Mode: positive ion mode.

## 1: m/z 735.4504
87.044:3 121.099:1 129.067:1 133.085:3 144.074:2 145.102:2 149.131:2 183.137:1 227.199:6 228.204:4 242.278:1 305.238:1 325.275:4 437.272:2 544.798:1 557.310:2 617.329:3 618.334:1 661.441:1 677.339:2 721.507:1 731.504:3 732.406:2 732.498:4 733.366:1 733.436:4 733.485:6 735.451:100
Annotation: Tentative composition C35H68NaO14+. Another ion of the same compound would help confirm this. Retention time: 6.6 min.

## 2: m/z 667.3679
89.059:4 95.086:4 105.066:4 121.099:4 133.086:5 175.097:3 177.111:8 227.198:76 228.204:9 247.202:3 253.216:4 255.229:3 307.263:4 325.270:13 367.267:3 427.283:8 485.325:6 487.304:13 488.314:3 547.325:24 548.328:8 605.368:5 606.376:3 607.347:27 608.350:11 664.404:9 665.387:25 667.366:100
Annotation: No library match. No confident formula. Losses from the precursor: C2H4O2 to 607.347, C6H12O6 to 487.304. Small ions: 89.059 C4H9O2+. Retention time: 6.6 min.

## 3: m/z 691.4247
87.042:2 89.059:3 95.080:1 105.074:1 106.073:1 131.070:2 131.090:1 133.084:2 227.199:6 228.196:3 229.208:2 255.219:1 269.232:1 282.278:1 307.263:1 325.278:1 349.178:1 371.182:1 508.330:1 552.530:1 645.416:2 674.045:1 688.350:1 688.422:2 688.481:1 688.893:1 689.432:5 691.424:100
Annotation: Tentative composition C33H64NaO13+. Another ion of the same compound would help confirm this. Retention time: 6.7 min.

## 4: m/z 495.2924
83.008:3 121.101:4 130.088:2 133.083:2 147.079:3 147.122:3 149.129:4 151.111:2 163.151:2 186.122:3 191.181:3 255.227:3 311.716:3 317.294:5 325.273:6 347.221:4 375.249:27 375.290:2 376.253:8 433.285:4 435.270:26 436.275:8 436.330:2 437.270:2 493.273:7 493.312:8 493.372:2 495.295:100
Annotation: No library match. No confident formula. Losses from the precursor: C2H4O2 to 435.270. Small ions: 147.122 C5H15N4O+, 121.101 C9H13+. Retention time: 6.7 min.

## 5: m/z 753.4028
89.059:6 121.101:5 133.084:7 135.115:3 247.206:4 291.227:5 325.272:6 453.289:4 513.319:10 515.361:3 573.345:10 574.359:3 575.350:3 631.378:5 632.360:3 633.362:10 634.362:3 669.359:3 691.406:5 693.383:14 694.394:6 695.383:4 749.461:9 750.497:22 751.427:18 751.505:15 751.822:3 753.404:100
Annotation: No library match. No confident formula. Small ions: 121.101 C9H13+, 89.059 C4H9O2+. Commonly read as 89.059 (polyethylene glycol unit), though other structures fit. Retention time: 6.7 min.

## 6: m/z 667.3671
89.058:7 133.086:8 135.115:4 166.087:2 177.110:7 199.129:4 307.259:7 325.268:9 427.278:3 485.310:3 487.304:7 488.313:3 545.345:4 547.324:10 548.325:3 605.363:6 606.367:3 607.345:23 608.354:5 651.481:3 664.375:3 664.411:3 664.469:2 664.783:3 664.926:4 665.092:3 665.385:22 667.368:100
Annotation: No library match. No confident formula. Losses from the precursor: C2H4O2 to 607.345, C6H12O6 to 487.304. Small ions: 133.086 C6H13O3+, 89.058 C4H9O2+. Commonly read as 133.086 (polyethylene glycol unit), 89.058 (polyethylene glycol unit), though other structures fit. Retention time: 6.7 min.

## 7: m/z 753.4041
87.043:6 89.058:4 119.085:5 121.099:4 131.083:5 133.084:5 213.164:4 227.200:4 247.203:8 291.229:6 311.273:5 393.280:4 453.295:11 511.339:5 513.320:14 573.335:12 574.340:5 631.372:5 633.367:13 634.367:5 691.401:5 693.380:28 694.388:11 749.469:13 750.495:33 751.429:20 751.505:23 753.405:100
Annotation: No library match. No confident formula. Losses from the precursor: C2H4O2 to 693.380. Small ions: 119.085 C9H11+, 89.058 C4H9O2+, 87.043 C4H7O2+. Retention time: 6.7 min.

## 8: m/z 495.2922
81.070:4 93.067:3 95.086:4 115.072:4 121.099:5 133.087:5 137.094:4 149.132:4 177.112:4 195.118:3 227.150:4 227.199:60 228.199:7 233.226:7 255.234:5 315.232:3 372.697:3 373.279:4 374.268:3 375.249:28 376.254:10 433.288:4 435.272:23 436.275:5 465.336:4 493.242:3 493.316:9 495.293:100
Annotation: Tentative composition C25H44NaO8+. This scan alone may not settle the call. Retention time: 6.7 min.
Peaks: 95.086 C7H11+ | 137.094 C7H14NaO+ | 149.132 C11H17+ | 227.199 C14H27O2+ | 233.226 C17H29+ | 433.288 C24H42NaO5+ (CH2O3 lost) | 495.293 precursor

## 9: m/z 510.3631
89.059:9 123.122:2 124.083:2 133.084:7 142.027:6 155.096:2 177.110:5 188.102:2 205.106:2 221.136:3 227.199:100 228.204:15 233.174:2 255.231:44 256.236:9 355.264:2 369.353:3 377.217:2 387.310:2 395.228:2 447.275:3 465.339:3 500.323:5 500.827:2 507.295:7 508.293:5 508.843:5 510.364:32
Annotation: Tentative composition C25H52NO9+. Retention time: 6.7 min.
Peaks: 89.059 C4H9O2+ | 133.084 C6H13O3+ | 177.110 C8H17O4+ | 227.199 C14H27O2+ | 255.231 C16H31O2+ | 510.364 precursor
Possible structures for C25H48O9 [M+NH4]+ (probability): CCCCCCCCCCCC(=O)OCCOCCOCCOCCOCCOCC(=O)OC: 42% | CCCCCCCCCCCC(=O)OCCOCCOCCOCCOCCOCCC(=O)O: 12% | something else: 46%

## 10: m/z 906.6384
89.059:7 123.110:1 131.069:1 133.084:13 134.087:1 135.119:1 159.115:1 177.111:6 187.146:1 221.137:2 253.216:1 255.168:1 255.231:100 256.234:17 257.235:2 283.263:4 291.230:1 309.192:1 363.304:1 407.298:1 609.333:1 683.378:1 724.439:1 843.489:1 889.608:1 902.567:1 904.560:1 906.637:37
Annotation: Likely CCCCCCCCCCCCCC(=O)OCCOCCOCCOCCOCCOCCOCCOCCOCCOCCOCCOCCOCCOCCOCCO or a close isomer (C44H88O17, [M+NH4]+). Class: Fatty Acyls. Retention time: 6.7 min.
Peaks: 89.059 C4H9O2+ | 177.111 C8H17O4+ | 255.231 C16H31O2+ | 906.637 precursor
Possible structures for C44H88O17 [M+NH4]+ (probability): CCCCCCCCCCCCCC(=O)OCCOCCOCCOCCOCCOCCOCCOCCOCCOCCOCCOCCOCCOCCOCCO: 77% | something else: 23%

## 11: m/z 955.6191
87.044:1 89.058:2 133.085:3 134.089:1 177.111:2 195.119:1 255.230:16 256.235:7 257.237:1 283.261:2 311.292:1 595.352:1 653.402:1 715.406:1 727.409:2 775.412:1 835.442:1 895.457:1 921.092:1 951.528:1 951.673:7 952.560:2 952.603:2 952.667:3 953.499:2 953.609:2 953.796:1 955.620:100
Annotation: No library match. No confident formula. Small ions: 89.058 C4H9O2+, 87.044 C4H7O2+. Retention time: 6.7 min.

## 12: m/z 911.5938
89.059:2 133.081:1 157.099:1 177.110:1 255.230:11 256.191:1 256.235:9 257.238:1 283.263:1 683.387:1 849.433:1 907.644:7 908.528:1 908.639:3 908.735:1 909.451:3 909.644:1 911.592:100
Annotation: Likely CCCCCCCCCCCCCC(=O)OCCOCCOCCOCCOCCOCCOCCOCCOCCOCCOCCOCCOCCOCCOCCO or a close isomer (C44H88O17, [M+Na]+). Retention time: 6.8 min.

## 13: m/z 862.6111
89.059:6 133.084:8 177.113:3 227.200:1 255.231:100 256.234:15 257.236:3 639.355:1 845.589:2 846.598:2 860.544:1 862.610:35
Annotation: Likely CCCCCCCCCCCCCC(=O)OCCOCCOCCOCCOCCOCCOCCOCCOCCOCCOCCOCCOCCOCCO or a close isomer (C42H84O16, [M+NH4]+). Class: Fatty Acyls. Retention time: 6.8 min.
Peaks: 89.059 C4H9O2+ | 133.084 C6H13O3+ | 255.231 C16H31O2+ | 862.610 precursor
Possible structures for C42H84O16 [M+NH4]+ (probability): CCCCCCCCCCCCCC(=O)OCCOCCOCCOCCOCCOCCOCCOCCOCCOCCOCCOCCOCCOCCO: 78% | something else: 22%

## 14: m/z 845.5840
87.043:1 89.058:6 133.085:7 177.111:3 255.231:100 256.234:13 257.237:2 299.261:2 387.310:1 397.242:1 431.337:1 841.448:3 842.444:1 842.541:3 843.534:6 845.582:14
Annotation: Tentatively CCCCCCCCCCCCCC(=O)OCCOCCOCCOCCOCCOCCOCCOCCOCCOCCOCCOCCOCCOCCO or a related isomer (C42H84O16, [M+H]+). Retention time: 6.8 min.
Peaks: 89.058 C4H9O2+ | 133.085 C6H13O3+ | 255.231 C16H31O2+ | 845.582 precursor
Possible structures for C42H84O16 [M+H]+ (probability): CCCCCCCCCCCCCC(=O)OCCOCCOCCOCCOCCOCCOCCOCCOCCOCCOCCOCCOCCOCCO: 62% | something else: 38%

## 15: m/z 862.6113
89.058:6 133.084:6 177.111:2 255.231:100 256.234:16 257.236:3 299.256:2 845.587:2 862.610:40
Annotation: Likely CCCCCCCCCCCCCC(=O)OCCOCCOCCOCCOCCOCCOCCOCCOCCOCCOCCOCCOCCOCCO or a close isomer (C42H84O16, [M+NH4]+). Class: Fatty Acyls. Retention time: 6.8 min.
Peaks: 133.084 C6H13O3+ | 255.231 C16H31O2+ | 862.610 precursor
Possible structures for C42H84O16 [M+NH4]+ (probability): CCCCCCCCCCCCCC(=O)OCCOCCOCCOCCOCCOCCOCCOCCOCCOCCOCCOCCOCCOCCO: 78% | something else: 22%

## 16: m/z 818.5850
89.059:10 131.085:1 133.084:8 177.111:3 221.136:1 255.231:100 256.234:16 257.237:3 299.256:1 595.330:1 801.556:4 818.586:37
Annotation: Likely CCCCCCCCCCCCCC(=O)OCCOCCOCCOCCOCCOCCOCCOCCOCCOCCOCCOCCOCCO or a close isomer (C40H80O15, [M+NH4]+). Class: Fatty Acyls. Retention time: 6.8 min.
Peaks: 89.059 C4H9O2+ | 133.084 C6H13O3+ | 255.231 C16H31O2+ | 818.586 precursor
Possible structures for C40H80O15 [M+NH4]+ (probability): CCCCCCCCCCCCCC(=O)OCCOCCOCCOCCOCCOCCOCCOCCOCCOCCOCCOCCOCCO: 78% | something else: 22%

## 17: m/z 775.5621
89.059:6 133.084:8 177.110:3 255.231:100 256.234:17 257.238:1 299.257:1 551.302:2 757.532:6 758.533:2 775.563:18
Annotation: Tentative composition C39H81O14+. The selected precursor is its M+2 isotope peak. Retention time: 6.8 min.

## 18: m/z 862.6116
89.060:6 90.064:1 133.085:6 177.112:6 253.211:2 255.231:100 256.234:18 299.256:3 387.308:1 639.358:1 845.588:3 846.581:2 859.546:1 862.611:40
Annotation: Likely CCCCCCCCCCCCCC(=O)OCCOCCOCCOCCOCCOCCOCCOCCOCCOCCOCCOCCOCCOCCO or a close isomer (C42H84O16, [M+NH4]+). Class: Fatty Acyls. Retention time: 6.8 min.
Peaks: 89.060 C4H9O2+ | 133.085 C6H13O3+ | 177.112 C8H17O4+ | 255.231 C16H31O2+ | 862.611 precursor
Possible structures for C42H84O16 [M+NH4]+ (probability): CCCCCCCCCCCCCC(=O)OCCOCCOCCOCCOCCOCCOCCOCCOCCOCCOCCOCCOCCOCCO: 78% | something else: 22%

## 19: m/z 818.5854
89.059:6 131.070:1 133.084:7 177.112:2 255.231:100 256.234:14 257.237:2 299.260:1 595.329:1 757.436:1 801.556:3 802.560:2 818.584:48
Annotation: Likely CCCCCCCCCCCCCC(=O)OCCOCCOCCOCCOCCOCCOCCOCCOCCOCCOCCOCCOCCO or a close isomer (C40H80O15, [M+NH4]+). Retention time: 6.8 min.
Peaks: 89.059 C4H9O2+ | 133.084 C6H13O3+ | 255.231 C16H31O2+ | 818.584 precursor
Possible structures for C40H80O15 [M+NH4]+ (probability): CCCCCCCCCCCCCC(=O)OCCOCCOCCOCCOCCOCCOCCOCCOCCOCCOCCOCCOCCO: 78% | something else: 22%

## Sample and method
Species: Homo sapiens
Mass spectrometer: maXis impact HD
Run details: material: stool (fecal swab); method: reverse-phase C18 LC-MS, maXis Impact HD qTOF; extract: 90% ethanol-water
Data set: American Gut Phase 1 - Metabolomics
Repository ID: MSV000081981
